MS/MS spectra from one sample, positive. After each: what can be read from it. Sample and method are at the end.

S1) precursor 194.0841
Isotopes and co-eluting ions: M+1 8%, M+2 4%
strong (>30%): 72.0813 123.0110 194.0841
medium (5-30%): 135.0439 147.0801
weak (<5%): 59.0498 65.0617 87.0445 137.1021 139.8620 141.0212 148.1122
Tentative composition C7H16NO3S+. (p = 0.77). It comes off at 18.2 min. Energy setting: 35.
Assigned peaks: 194.0841 = C7H16NO3S+ (precursor); 123.0110 = C3H7O3S+ (loss of C4H9N); 87.0445 = C4H7O2+; 72.0813 = C4H10N+; 59.0498 = C3H7O+

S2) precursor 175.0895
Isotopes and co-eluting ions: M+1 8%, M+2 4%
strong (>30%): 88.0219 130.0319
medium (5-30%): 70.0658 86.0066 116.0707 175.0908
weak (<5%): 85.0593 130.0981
Tentative composition C7H15N2OS+. (p = 0.56). It comes off at 18.1 min. Energy setting: 35.
Assigned peaks: 175.0908 = C7H15N2OS+ (precursor); 130.0319 = C5H8NOS+ (loss of C2H7N); 88.0219 = C3H6NS+ (loss of C4H9NO); 86.0066 = C3H4NS+ (loss of C4H11NO); 70.0658 = C4H8N+
Structure candidates for C7H14N2OS [M+H]+, most likely first: N,N-dimethylmorpholine-4-carbothioamide, CN(C)C(=S)N1CCOCC1, p=22%; other, p=78%

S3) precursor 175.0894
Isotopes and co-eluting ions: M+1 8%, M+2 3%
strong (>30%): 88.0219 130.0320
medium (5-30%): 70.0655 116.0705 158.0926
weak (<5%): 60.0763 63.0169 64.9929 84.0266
Tentatively N,N-dimethylmorpholine-4-carbothioamide, CN(C)C(=S)N1CCOCC1 (C7H14N2OS, [M+H]+). (p = 0.58). It comes off at 18.5 min. Energy setting: 35.
Assigned peaks: 130.0320 = C5H8NOS+ (loss of C2H7N); 88.0219 = C3H6NS+ (loss of C4H9NO); 70.0655 = C4H8N+
Structure candidates for C7H14N2OS [M+H]+, most likely first: N,N-dimethylmorpholine-4-carbothioamide, CN(C)C(=S)N1CCOCC1, p=58%; other, p=42%

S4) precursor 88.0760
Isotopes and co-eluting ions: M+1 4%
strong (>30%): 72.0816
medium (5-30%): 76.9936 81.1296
Ion formula C4H10NO+; adduct and structure open. A better scan would help confirm this. It comes off at 18.8 min. Energy setting: 35.

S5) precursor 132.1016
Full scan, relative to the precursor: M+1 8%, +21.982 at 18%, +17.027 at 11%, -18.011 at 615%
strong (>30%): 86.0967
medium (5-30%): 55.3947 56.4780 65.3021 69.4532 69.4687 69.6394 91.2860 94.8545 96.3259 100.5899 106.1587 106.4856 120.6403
Ion formula C6H14NO2+; adduct and structure open. A better scan would help confirm this. Some main peaks are unassigned, so the spectrum may be mixed. It comes off at 18.6 min. Energy setting: 35.

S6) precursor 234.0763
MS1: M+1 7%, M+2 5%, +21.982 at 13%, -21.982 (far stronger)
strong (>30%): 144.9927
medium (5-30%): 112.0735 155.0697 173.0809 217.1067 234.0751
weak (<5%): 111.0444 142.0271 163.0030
Tentatively C[N+](C)(CCO)CCCS(=O)(=O)[O-] (C7H17NO4S, [M+Na]+). Class: Organic sulfonic acids and derivatives. (p = 0.59). It comes off at 18.0 min. Energy setting: 35.
Assigned peaks: 234.0751 = C7H17NNaO4S+ (precursor); 144.9927 = C3H6NaO3S+ (loss of C4H11NO); 112.0735 = C4H11NNaO+
Structure candidates for C7H17NO4S [M+Na]+, most likely first: C[N+](C)(CCO)CCCS(=O)(=O)[O-], p=59%; other, p=41%

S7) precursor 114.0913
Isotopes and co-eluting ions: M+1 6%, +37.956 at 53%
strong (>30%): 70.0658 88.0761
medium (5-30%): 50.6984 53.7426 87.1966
Likely formula C6H11NO ([M+H]+, ion C6H12NO+). (p = 0.86). It comes off at 18.6 min. Energy setting: 35.
Assigned peaks: 88.0761 = C4H10NO+ (loss of C2H2); 70.0658 = C4H8N+ (loss of C2H4O)
Structure candidates for C6H13NO2 [M+H-H2O]+, most likely first: 4-(2-Hydroxyethyl)morpholine, OCCN1CCOCC1, p=16%; other, p=84%

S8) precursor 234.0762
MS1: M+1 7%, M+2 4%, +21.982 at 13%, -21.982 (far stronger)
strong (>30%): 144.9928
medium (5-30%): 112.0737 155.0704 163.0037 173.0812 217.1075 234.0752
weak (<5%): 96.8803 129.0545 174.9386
Tentatively C[N+](C)(CCO)CCCS(=O)(=O)[O-] (C7H17NO4S, [M+Na]+). Class: Organic sulfonic acids and derivatives. (p = 0.59). It comes off at 18.4 min. Energy setting: 35.
Assigned peaks: 234.0752 = C7H17NNaO4S+ (precursor); 163.0037 = C3H8NaO4S+ (loss of C4H9N); 144.9928 = C3H6NaO3S+ (loss of C4H11NO); 112.0737 = C4H11NNaO+
Structure candidates for C7H17NO4S [M+Na]+, most likely first: C[N+](C)(CCO)CCCS(=O)(=O)[O-], p=59%; other, p=41%

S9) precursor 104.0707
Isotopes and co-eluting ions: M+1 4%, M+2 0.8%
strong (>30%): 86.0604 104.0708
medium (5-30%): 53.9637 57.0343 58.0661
Tentatively 3-aminoisobutanoic acid, CC(CN)C(=O)O (C4H9NO2, [M+H]+). (p = 0.62). It comes off at 18.1 min. Energy setting: 35.
Assigned peaks: 104.0708 = C4H10NO2+ (precursor); 86.0604 = C4H8NO+ (loss of H2O); 58.0661 = C3H8N+ (loss of CH2O2); 57.0343 = C3H5O+ (loss of CH5NO)
Structure candidates for C4H9NO2 [M+H]+, most likely first: 3-aminoisobutanoic acid, CC(CN)C(=O)O, p=62%; other, p=38%

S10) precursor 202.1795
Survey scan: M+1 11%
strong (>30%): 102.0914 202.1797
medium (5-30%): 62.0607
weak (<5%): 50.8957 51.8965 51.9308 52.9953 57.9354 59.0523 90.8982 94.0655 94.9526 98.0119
Tentatively 4-Hydroxy-1-(2-hydroxyethyl)-2,2,6,6-tetramethylpiperidine, CC1(C)CC(O)CC(C)(C)N1CCO (C11H23NO2, [M+H]+). (p = 0.60). It comes off at 18.7 min. Energy setting: 35.
Assigned peaks: 202.1797 = C11H24NO2+ (precursor); 102.0914 = C5H12NO+; 94.0655 = C6H8N+; 62.0607 = C2H8NO+
Structure candidates for C11H23NO2 [M+H]+, most likely first: 4-Hydroxy-1-(2-hydroxyethyl)-2,2,6,6-tetramethylpiperidine, CC1(C)CC(O)CC(C)(C)N1CCO, p=60%; other, p=40%

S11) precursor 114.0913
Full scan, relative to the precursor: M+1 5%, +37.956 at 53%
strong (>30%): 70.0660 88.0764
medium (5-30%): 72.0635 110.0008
Likely formula C6H11NO ([M+H]+, ion C6H12NO+). (p = 0.77). It comes off at 18.2 min. Energy setting: 35.
Assigned peaks: 88.0764 = C4H10NO+ (loss of C2H2); 70.0660 = C4H8N+ (loss of C2H4O)
Structure candidates for C6H11NO [M+H]+, most likely first: 2,4,5-trimethyl-2,5-dihydro-1,3-oxazole, CC1=NC(C)OC1C, p=14%; other, p=86%

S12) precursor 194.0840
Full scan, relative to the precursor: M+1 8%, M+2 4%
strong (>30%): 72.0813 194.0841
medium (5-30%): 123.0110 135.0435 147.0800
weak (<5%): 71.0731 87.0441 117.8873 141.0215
Tentative composition C7H16NO3S+. (p = 0.77). It comes off at 18.7 min. Energy setting: 35.
Assigned peaks: 194.0841 = C7H16NO3S+ (precursor); 123.0110 = C3H7O3S+ (loss of C4H9N); 87.0441 = C4H7O2+; 72.0813 = C4H10N+

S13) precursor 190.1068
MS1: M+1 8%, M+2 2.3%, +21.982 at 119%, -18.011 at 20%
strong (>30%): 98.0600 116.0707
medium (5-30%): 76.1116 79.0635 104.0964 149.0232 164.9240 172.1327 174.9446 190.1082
Ion formula C8H16NO4+; adduct and structure open. Class: Carboxylic acids and derivatives. A better scan would help confirm this. (p = 0.98). It comes off at 18.5 min. Energy setting: 35.
Assigned peaks: 190.1082 = C8H16NO4+ (precursor); 116.0707 = C5H10NO2+ (loss of C3H6O2); 98.0600 = C5H8NO+ (loss of C3H8O3)

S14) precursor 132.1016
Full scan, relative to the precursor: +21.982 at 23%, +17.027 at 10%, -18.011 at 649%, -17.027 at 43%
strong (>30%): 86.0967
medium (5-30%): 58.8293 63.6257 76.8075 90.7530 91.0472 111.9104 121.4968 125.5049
Likely formula C6H13NO2 ([M+H]+, ion C6H14NO2+). Some main peaks are unassigned, so the spectrum may be mixed. It comes off at 19.0 min. Energy setting: 35.

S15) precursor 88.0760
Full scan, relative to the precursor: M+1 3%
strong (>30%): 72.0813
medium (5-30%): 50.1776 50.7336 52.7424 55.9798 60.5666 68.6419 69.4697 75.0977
Ion formula C4H10NO+; adduct and structure open. A better scan would help confirm this. Some main peaks are unassigned, so the spectrum may be mixed. It comes off at 18.0 min. Energy setting: 35.

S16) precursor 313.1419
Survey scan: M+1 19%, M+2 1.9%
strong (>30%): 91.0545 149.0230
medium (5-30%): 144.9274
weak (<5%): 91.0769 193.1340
[M+H]+ of C19H20O4; probably Benzyl butyl phthalate, CCCCOC(=O)c1ccccc1C(=O)OCc1ccccc1 or a near isomer. Class: Benzene and substituted derivatives. (p = 0.86). It comes off at 18.9 min. Energy setting: 35.
Assigned peaks: 149.0230 = C8H5O3+; 91.0545 = C7H7+
Structure candidates for C19H20O4 [M+H]+, most likely first: Benzyl butyl phthalate, CCCCOC(=O)c1ccccc1C(=O)OCc1ccccc1, p=86%; other, p=14%

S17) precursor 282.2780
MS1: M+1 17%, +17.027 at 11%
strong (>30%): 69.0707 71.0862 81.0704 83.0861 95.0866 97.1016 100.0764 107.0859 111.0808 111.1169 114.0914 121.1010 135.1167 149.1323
Likely formula C18H35NO ([M+H]+, ion C18H36NO+). Class: Fatty Acyls. (p = 0.74). It comes off at 18.2 min. Energy setting: 35.
Assigned peaks: 149.1323 = C11H17+; 135.1167 = C10H15+; 121.1010 = C9H13+; 114.0914 = C6H12NO+; 111.1169 = C8H15+; 111.0808 = C7H11O+; 107.0859 = C8H11+; 100.0764 = C5H10NO+; 97.1016 = C7H13+; 95.0866 = C7H11+; 83.0861 = C6H11+; 81.0704 = C6H9+; 71.0862 = C5H11+; 69.0707 = C5H9+

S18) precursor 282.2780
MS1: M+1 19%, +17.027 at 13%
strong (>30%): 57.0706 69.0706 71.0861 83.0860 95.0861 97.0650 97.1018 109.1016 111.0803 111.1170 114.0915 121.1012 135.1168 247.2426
Likely formula C18H35NO ([M+H]+, ion C18H36NO+). Class: Fatty Acyls. (p = 0.74). It comes off at 18.7 min. Energy setting: 35.
Assigned peaks: 247.2426 = C18H31+ (loss of H2O + NH3); 135.1168 = C10H15+; 121.1012 = C9H13+; 114.0915 = C6H12NO+; 111.1170 = C8H15+; 111.0803 = C7H11O+; 109.1016 = C8H13+; 97.1018 = C7H13+; 97.0650 = C6H9O+; 95.0861 = C7H11+; 83.0860 = C6H11+; 71.0861 = C5H11+; 69.0706 = C5H9+; 57.0706 = C4H9+

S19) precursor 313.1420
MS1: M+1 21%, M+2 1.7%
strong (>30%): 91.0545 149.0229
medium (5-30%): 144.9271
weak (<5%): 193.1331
[M+H]+ of C19H20O4; probably Benzyl butyl phthalate, CCCCOC(=O)c1ccccc1C(=O)OCc1ccccc1 or a near isomer. Class: Benzene and substituted derivatives. (p = 0.85). It comes off at 18.1 min. Energy setting: 35.
Assigned peaks: 149.0229 = C8H5O3+; 91.0545 = C7H7+
Structure candidates for C19H20O4 [M+H]+, most likely first: Benzyl butyl phthalate, CCCCOC(=O)c1ccccc1C(=O)OCc1ccccc1, p=85%; other, p=15%

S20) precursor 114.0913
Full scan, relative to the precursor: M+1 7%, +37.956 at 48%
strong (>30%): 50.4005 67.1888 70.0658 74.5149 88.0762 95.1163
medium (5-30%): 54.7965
Likely formula C6H11NO ([M+H]+, ion C6H12NO+). (p = 0.72). It comes off at 19.0 min. Energy setting: 35.
Assigned peaks: 88.0762 = C4H10NO+ (loss of C2H2); 70.0658 = C4H8N+ (loss of C2H4O)
Structure candidates for C6H11NO [M+H]+, most likely first: 2,4,5-trimethyl-2,5-dihydro-1,3-oxazole, CC1=NC(C)OC1C, p=26%; other, p=74%

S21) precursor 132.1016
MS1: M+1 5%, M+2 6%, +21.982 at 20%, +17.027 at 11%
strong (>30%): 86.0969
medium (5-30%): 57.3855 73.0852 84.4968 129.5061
Likely formula C6H13NO2 ([M+H]+, ion C6H14NO2+). Class: Carboxylic acids and derivatives. A better scan would help confirm this. (p = 0.92). It comes off at 18.2 min. Energy setting: 35.
Assigned peaks: 86.0969 = C5H12N+ (loss of CH2O2)
Structure candidates for C6H13NO2 [M+H]+, most likely first: Leucine, CC(C)CC(N)C(=O)O, p=45%; Isoleucine, CCC(C)C(N)C(=O)O, p=6%; other, p=49%

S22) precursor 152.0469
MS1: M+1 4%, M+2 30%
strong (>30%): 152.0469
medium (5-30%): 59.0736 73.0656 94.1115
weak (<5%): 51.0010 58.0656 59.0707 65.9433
Tentative composition C6H11KNO+. Another ion of the same compound would help confirm this. It comes off at 17.9 min. Energy setting: 35.

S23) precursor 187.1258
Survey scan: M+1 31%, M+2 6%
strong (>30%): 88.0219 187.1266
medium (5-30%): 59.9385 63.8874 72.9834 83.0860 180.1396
Fragments with one fitting formula: 83.0860 C6H11+. No formula scored well. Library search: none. It comes off at 18.8 min. Energy setting: 35.

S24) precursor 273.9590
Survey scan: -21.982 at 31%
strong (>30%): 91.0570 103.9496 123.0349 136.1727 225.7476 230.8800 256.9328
Tentative composition C6H5KNO9+. A better scan would help confirm this. Some main peaks are unassigned, so the spectrum may be mixed. It comes off at 18.1 min. Energy setting: 35.

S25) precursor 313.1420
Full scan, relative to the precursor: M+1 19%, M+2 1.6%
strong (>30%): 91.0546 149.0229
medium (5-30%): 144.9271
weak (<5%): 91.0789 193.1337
[M+H]+ of C19H20O4; probably Benzyl butyl phthalate, CCCCOC(=O)c1ccccc1C(=O)OCc1ccccc1 or a near isomer. Class: Benzene and substituted derivatives. (p = 0.86). It comes off at 18.5 min. Energy setting: 35.
Assigned peaks: 149.0229 = C8H5O3+; 91.0546 = C7H7+
Structure candidates for C19H20O4 [M+H]+, most likely first: Benzyl butyl phthalate, CCCCOC(=O)c1ccccc1C(=O)OCc1ccccc1, p=86%; other, p=14%

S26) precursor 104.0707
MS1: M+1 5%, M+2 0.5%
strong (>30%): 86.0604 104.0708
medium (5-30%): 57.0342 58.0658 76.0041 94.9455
Tentatively 3-aminoisobutanoic acid, CC(CN)C(=O)O (C4H9NO2, [M+H]+). (p = 0.62). It comes off at 18.9 min. Energy setting: 35.
Assigned peaks: 104.0708 = C4H10NO2+ (precursor); 86.0604 = C4H8NO+ (loss of H2O); 58.0658 = C3H8N+ (loss of CH2O2); 57.0342 = C3H5O+ (loss of CH5NO)
Structure candidates for C4H9NO2 [M+H]+, most likely first: 3-aminoisobutanoic acid, CC(CN)C(=O)O, p=62%; other, p=38%

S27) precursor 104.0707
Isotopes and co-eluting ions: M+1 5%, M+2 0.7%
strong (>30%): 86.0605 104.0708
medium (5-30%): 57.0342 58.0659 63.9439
Tentatively 3-aminoisobutanoic acid, CC(CN)C(=O)O (C4H9NO2, [M+H]+). (p = 0.62). It comes off at 18.5 min. Energy setting: 35.
Assigned peaks: 104.0708 = C4H10NO2+ (precursor); 86.0605 = C4H8NO+ (loss of H2O); 58.0659 = C3H8N+ (loss of CH2O2); 57.0342 = C3H5O+ (loss of CH5NO)
Structure candidates for C4H9NO2 [M+H]+, most likely first: 3-aminoisobutanoic acid, CC(CN)C(=O)O, p=62%; other, p=38%

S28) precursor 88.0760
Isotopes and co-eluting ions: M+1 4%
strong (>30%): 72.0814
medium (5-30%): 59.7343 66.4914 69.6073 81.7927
Ion formula C4H10NO+; adduct and structure open. A better scan would help confirm this. It comes off at 18.4 min. Energy setting: 35.

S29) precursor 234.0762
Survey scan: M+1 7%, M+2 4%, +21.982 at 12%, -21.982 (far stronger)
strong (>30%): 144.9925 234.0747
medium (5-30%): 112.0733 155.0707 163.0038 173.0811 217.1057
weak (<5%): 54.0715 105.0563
Tentatively C[N+](C)(CCO)CCCS(=O)(=O)[O-] (C7H17NO4S, [M+Na]+). Class: Organic sulfonic acids and derivatives. (p = 0.59). It comes off at 18.8 min. Energy setting: 35.
Assigned peaks: 234.0747 = C7H17NNaO4S+ (precursor); 163.0038 = C3H8NaO4S+ (loss of C4H9N); 144.9925 = C3H6NaO3S+ (loss of C4H11NO); 112.0733 = C4H11NNaO+
Structure candidates for C7H17NO4S [M+Na]+, most likely first: C[N+](C)(CCO)CCCS(=O)(=O)[O-], p=59%; other, p=41%

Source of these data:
Source: Mus musculus
Acquired on: Thermo Q Exactive Orbitrap
Treatment: 13C-glucose infusion of dam for 3 hours
Material: maternal serum
Time: embryonic day 12
Health: diabetic pregnancy (hyperglycemic)
Genotype: Akita diabetic dam
Sample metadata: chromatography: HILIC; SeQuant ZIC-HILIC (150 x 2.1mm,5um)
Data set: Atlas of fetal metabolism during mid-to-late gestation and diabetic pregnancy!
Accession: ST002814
